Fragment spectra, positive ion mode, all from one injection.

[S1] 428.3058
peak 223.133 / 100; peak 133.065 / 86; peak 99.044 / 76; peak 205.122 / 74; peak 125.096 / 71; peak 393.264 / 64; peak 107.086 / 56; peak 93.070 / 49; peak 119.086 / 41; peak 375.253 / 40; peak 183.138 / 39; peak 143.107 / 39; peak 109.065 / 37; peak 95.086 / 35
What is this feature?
Fragments with one fitting formula: 119.086 C9H11+, 109.065 C7H9O+, 107.086 C8H11+, 99.044 C5H7O2+, 95.086 C7H11+, 93.070 C7H9+. tR 4.5 min.

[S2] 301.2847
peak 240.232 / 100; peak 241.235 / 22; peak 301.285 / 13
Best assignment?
[M+H]+ of C17H36N2O2; probably lauramidopropyl dimethylamine oxide, CCCCCCCCCCCC(=O)NCCC[N+](C)(C)[O-] or a near isomer. tR 4.5 min.
Chance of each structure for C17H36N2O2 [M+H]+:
  lauramidopropyl dimethylamine oxide, CCCCCCCCCCCC(=O)NCCC[N+](C)(C)[O-]: 0.76
  none of these: 0.24
Peaks:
  240.232 C15H30NO+
  301.285 C17H37N2O2+ precursor

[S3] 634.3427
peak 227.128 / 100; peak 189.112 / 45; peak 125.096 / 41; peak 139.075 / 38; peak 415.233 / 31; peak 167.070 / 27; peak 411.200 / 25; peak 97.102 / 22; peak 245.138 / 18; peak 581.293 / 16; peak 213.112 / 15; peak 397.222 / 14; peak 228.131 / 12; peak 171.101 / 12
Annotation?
Tentative composition C30H52NO13+. tR 4.5 min.
Peaks:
  97.102 C7H13+
  139.075 C8H11O2+
  167.070 C9H11O3+
  171.101 C9H15O3+
  189.112 C9H17O4+
  213.112 C11H17O4+
  227.128 C12H19O4+
  245.138 C12H21O5+
  397.222 C21H33O7+
  411.200 C21H31O8+
  415.233 C21H35O8+
  581.293 C30H45O11+

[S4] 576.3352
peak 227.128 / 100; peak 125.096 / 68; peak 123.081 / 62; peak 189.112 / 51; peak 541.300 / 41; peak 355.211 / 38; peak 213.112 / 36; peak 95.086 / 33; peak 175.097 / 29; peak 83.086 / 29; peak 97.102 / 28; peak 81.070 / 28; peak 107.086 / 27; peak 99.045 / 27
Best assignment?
Candidate ion formulas, none certain: C28H50NO11+ (100% of fragment height); C32H50NO6S+ (100% of fragment height). Losses from the precursor: H2O + NH3 to 541.300. Fragments with one fitting formula: 107.086 C8H11+, 99.045 C5H7O2+, 97.102 C7H13+, 95.086 C7H11+, 83.086 C6H11+, 81.070 C6H9+. tR 4.5 min.

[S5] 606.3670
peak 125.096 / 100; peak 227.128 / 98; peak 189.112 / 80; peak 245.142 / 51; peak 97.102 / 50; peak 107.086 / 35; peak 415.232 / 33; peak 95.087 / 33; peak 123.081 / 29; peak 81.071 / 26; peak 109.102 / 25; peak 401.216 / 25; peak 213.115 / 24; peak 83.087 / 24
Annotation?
Fragments with one fitting formula: 109.102 C8H13+, 107.086 C8H11+, 97.102 C7H13+. tR 4.5 min.

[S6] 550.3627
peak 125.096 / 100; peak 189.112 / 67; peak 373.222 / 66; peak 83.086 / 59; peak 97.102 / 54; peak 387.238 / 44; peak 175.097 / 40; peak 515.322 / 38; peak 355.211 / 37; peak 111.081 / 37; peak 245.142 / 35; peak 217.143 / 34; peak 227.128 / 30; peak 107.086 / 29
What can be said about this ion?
Fragments with one fitting formula: 111.081 C7H11O+, 107.086 C8H11+, 97.102 C7H13+, 83.086 C6H11+. tR 4.5 min.

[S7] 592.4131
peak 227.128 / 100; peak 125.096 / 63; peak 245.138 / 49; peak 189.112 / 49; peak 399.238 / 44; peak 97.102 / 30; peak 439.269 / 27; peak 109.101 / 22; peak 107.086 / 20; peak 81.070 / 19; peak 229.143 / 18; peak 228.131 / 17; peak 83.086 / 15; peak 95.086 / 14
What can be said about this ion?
Fragments with one fitting formula: 109.101 C8H13+, 107.086 C8H11+, 97.102 C7H13+, 95.086 C7H11+, 83.086 C6H11+, 81.070 C6H9+. tR 4.5 min.

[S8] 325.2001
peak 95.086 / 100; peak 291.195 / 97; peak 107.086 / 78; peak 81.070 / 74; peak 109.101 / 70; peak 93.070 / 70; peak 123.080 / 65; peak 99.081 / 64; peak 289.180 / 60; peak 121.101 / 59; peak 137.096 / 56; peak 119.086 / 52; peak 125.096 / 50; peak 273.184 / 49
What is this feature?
Tentatively the lipid FA 18:4;O3 (C18H28O5, [M+H]+). tR 4.5 min.
Peaks:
  81.070 C6H9+
  93.070 C7H9+
  95.086 C7H11+
  99.081 C6H11O+
  107.086 C8H11+
  109.101 C8H13+
  119.086 C9H11+
  121.101 C9H13+
  137.096 C9H13O+
  289.180 C18H25O3+

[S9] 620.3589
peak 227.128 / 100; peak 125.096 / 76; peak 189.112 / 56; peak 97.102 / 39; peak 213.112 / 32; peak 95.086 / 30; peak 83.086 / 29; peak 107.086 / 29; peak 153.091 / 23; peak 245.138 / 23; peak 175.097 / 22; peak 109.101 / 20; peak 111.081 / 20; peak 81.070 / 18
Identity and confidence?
Tentative composition C30H54NO12+. tR 4.5 min.
Peaks:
  81.070 C6H9+
  83.086 C6H11+
  95.086 C7H11+
  97.102 C7H13+
  107.086 C8H11+
  109.101 C8H13+
  111.081 C7H11O+
  153.091 C9H13O2+
  175.097 C8H15O4+
  189.112 C9H17O4+
  213.112 C11H17O4+
  227.128 C12H19O4+
  245.138 C12H21O5+

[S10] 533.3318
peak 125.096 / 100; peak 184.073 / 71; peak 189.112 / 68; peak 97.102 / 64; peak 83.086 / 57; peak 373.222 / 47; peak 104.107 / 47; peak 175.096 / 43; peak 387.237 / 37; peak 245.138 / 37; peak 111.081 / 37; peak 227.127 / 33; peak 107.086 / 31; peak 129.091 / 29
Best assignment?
Fragments with one fitting formula: 111.081 C7H11O+, 107.086 C8H11+, 104.107 C5H14NO+, 97.102 C7H13+, 83.086 C6H11+. Often a marker: 104.107 (choline); isomers are possible. tR 4.5 min.

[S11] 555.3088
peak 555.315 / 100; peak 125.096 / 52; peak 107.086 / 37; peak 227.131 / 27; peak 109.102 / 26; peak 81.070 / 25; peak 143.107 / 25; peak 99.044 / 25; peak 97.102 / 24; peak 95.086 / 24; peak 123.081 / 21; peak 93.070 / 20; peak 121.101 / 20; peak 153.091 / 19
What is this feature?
Fragments with one fitting formula: 121.101 C9H13+, 109.102 C8H13+, 107.086 C8H11+, 99.044 C5H7O2+, 97.102 C7H13+, 95.086 C7H11+, 93.070 C7H9+, 81.070 C6H9+. tR 4.5 min.

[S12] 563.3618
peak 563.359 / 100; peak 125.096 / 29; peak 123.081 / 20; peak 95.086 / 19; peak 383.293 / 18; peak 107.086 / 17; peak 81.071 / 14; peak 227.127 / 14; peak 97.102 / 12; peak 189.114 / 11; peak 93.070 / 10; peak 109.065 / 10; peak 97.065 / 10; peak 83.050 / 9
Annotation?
Fragments with one fitting formula: 109.065 C7H9O+, 107.086 C8H11+, 97.102 C7H13+, 97.065 C6H9O+, 95.086 C7H11+, 93.070 C7H9+, 83.050 C5H7O+, 81.071 C6H9+. tR 4.6 min.

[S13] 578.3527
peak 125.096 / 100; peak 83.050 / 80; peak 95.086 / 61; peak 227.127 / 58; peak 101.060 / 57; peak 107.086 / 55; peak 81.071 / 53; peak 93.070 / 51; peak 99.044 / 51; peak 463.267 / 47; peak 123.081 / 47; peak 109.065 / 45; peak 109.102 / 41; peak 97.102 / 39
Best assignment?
Tentative composition C28H52NO11+. tR 4.6 min.
Peaks:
  81.071 C6H9+
  83.050 C5H7O+
  93.070 C7H9+
  95.086 C7H11+
  97.102 C7H13+
  99.044 C5H7O2+
  101.060 C5H9O2+
  107.086 C8H11+
  109.065 C7H9O+
  109.102 C8H13+
  227.127 C12H19O4+

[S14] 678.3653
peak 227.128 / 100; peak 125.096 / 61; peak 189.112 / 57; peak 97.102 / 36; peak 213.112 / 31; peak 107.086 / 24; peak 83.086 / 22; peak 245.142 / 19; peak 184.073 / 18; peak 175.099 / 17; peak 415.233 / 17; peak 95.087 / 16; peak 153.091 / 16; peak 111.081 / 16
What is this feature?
Candidate ion formulas, none certain: C39H52NO9+ (92% of fragment height). Fragments with one fitting formula: 111.081 C7H11O+, 107.086 C8H11+, 97.102 C7H13+, 83.086 C6H11+. tR 4.6 min.

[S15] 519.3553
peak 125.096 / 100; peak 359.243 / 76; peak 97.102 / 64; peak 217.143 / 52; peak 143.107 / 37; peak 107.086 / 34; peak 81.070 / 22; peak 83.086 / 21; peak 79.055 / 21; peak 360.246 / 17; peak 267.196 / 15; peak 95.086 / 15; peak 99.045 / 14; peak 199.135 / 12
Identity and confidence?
Tentative composition C27H51O9+. tR 4.6 min.
Peaks:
  79.055 C6H7+
  81.070 C6H9+
  83.086 C6H11+
  95.086 C7H11+
  97.102 C7H13+
  99.045 C5H7O2+
  107.086 C8H11+
  143.107 C8H15O2+
  217.143 C11H21O4+
  267.196 C16H27O3+
  359.243 C19H35O6+

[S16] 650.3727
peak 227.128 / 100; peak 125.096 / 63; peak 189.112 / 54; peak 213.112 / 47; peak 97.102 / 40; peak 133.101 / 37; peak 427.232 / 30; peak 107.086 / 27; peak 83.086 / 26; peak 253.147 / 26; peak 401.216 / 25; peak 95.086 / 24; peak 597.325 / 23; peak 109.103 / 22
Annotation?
Tentative composition C31H56NO13+. This scan alone may not settle the call. tR 4.6 min.
Peaks:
  83.086 C6H11+
  95.086 C7H11+
  97.102 C7H13+
  107.086 C8H11+
  133.101 C10H13+
  189.112 C9H17O4+
  213.112 C11H17O4+
  227.128 C12H19O4+
  253.147 C17H19NO+•
  401.216 C20H33O8+
  427.232 C22H35O8+
  597.325 C31H49O11+

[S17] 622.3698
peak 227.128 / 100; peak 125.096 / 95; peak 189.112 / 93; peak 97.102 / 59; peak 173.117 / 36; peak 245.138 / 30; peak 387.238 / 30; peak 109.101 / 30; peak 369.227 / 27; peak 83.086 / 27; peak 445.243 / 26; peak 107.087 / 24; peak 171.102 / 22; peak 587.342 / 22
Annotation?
Tentative composition C30H54NO12+. tR 4.6 min.

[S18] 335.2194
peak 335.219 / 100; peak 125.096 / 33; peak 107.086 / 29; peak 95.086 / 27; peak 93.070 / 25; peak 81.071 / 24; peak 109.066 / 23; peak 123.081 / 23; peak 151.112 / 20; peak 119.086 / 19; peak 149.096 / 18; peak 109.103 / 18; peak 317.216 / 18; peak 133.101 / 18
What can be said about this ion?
Fragments with one fitting formula: 133.101 C10H13+, 119.086 C9H11+, 107.086 C8H11+, 95.086 C7H11+, 93.070 C7H9+, 81.071 C6H9+. tR 4.6 min.

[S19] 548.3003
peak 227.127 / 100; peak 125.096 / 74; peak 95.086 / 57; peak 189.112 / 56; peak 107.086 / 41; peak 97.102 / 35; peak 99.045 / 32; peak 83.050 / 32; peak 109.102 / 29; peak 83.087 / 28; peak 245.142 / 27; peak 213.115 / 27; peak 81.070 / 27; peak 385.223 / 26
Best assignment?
Fragments with one fitting formula: 109.102 C8H13+, 107.086 C8H11+, 99.045 C5H7O2+, 97.102 C7H13+, 95.086 C7H11+, 83.050 C5H7O+, 81.070 C6H9+. tR 4.6 min.

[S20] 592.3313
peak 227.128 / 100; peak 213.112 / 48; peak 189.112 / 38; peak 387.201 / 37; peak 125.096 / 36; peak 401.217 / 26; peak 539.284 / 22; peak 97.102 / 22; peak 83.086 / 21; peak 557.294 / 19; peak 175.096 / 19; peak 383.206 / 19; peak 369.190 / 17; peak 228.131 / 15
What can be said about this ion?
Tentative composition C28H50NO12+. tR 4.6 min.
Peaks:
  83.086 C6H11+
  97.102 C7H13+
  175.096 C8H15O4+
  189.112 C9H17O4+
  213.112 C11H17O4+
  227.128 C12H19O4+
  369.190 C19H29O7+
  383.206 C20H31O7+
  387.201 C19H31O8+
  401.217 C20H33O8+
  539.284 C28H43O10+
  557.294 C28H45O11+

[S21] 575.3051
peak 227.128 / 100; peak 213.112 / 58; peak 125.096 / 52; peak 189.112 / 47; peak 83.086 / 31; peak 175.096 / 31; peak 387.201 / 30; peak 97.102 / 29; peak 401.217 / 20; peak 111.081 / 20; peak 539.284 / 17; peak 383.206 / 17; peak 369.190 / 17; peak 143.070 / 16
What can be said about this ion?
Tentative composition C28H47O12+. tR 4.6 min.
Peaks:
  83.086 C6H11+
  97.102 C7H13+
  111.081 C7H11O+
  143.070 C7H11O3+
  175.096 C8H15O4+
  189.112 C9H17O4+
  213.112 C11H17O4+
  227.128 C12H19O4+
  369.190 C19H29O7+
  383.206 C20H31O7+
  387.201 C19H31O8+
  401.217 C20H33O8+
  539.284 C28H43O10+

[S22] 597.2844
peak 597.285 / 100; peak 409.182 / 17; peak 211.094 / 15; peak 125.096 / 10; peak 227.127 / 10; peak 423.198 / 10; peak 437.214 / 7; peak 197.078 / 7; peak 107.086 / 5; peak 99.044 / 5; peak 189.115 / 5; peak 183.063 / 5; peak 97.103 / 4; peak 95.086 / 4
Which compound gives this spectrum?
Tentative composition C28H46NaO12+. This scan alone may not settle the call. tR 4.6 min.
Peaks:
  95.086 C7H11+
  99.044 C5H7O2+
  107.086 C8H11+
  183.063 C7H12NaO4+
  197.078 C8H14NaO4+
  211.094 C9H16NaO4+
  227.127 C12H19O4+
  409.182 C19H30NaO8+
  423.198 C20H32NaO8+
  437.214 C21H34NaO8+
  597.285 C28H46NaO12+ precursor

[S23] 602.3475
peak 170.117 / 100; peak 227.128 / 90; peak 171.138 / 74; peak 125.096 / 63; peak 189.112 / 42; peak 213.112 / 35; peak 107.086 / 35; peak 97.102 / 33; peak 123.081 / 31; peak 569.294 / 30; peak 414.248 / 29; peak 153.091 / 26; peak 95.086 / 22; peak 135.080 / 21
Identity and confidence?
Candidate ion formulas, none certain: C37H48NO6+ (87% of fragment height). Fragments with one fitting formula: 107.086 C8H11+, 97.102 C7H13+, 95.086 C7H11+. tR 4.6 min.

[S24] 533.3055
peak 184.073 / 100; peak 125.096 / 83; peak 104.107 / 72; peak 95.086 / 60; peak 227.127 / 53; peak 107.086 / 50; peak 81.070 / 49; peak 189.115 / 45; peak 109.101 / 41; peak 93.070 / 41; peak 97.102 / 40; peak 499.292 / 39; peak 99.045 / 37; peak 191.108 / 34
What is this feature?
Fragments with one fitting formula: 109.101 C8H13+, 107.086 C8H11+, 104.107 C5H14NO+, 99.045 C5H7O2+, 97.102 C7H13+, 95.086 C7H11+, 93.070 C7H9+, 81.070 C6H9+. Often a marker: 104.107 (choline); isomers are possible. tR 4.6 min.

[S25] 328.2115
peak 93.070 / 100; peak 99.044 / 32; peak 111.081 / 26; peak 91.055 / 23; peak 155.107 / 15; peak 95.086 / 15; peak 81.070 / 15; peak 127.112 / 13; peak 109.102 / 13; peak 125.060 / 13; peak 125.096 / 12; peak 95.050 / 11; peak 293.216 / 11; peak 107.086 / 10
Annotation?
Likely formula C17H26O5 ([M+NH4]+, ion C17H30NO5+). tR 4.6 min.
Peaks:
  81.070 C6H9+
  91.055 C7H7+
  93.070 C7H9+
  95.050 C6H7O+
  95.086 C7H11+
  99.044 C5H7O2+
  107.086 C8H11+
  109.102 C8H13+
  111.081 C7H11O+
  125.060 C7H9O2+
  127.112 C8H15O+
  155.107 C9H15O2+

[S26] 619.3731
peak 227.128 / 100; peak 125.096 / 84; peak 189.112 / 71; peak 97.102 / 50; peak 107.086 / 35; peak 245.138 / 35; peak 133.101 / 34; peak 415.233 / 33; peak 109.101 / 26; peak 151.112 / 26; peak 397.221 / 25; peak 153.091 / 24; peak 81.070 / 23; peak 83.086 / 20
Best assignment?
Fragments with one fitting formula: 133.101 C10H13+, 109.101 C8H13+, 107.086 C8H11+, 97.102 C7H13+, 83.086 C6H11+, 81.070 C6H9+. tR 4.6 min.

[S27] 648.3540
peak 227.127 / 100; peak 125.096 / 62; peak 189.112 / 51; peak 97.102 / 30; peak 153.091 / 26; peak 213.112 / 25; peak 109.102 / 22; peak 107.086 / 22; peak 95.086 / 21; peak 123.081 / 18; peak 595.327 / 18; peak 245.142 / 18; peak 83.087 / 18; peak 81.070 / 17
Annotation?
Candidate ion formulas, none certain: C38H50NO8+ (92% of fragment height). Fragments with one fitting formula: 109.102 C8H13+, 107.086 C8H11+, 97.102 C7H13+, 95.086 C7H11+, 81.070 C6H9+. tR 4.6 min.

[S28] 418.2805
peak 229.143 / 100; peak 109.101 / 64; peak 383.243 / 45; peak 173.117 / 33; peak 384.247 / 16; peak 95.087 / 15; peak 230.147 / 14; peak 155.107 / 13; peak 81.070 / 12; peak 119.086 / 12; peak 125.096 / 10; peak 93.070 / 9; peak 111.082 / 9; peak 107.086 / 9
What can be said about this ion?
Tentative composition C21H40NO7+. tR 4.6 min.
Peaks:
  81.070 C6H9+
  93.070 C7H9+
  107.086 C8H11+
  109.101 C8H13+
  119.086 C9H11+
  155.107 C9H15O2+
  173.117 C9H17O3+
  229.143 C12H21O4+
  383.243 C21H35O6+

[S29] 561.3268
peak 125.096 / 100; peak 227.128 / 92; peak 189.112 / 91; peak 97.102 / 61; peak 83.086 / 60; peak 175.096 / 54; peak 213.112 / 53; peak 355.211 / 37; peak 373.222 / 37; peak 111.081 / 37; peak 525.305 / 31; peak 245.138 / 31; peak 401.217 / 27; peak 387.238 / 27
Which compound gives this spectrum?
Tentative composition C28H49O11+. tR 4.6 min.
Peaks:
  83.086 C6H11+
  97.102 C7H13+
  111.081 C7H11O+
  175.096 C8H15O4+
  189.112 C9H17O4+
  213.112 C11H17O4+
  227.128 C12H19O4+
  245.138 C12H21O5+
  355.211 C19H31O6+
  373.222 C19H33O7+
  387.238 C20H35O7+
  401.217 C20H33O8+
  525.305 C28H45O9+

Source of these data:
Listed for the study as a whole: Homo sapiens, environmental samples
MS platform: Orbitrap (Q-Exactive)
Preparation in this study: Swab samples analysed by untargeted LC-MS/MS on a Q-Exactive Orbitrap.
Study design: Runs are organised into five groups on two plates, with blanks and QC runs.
Material: swab
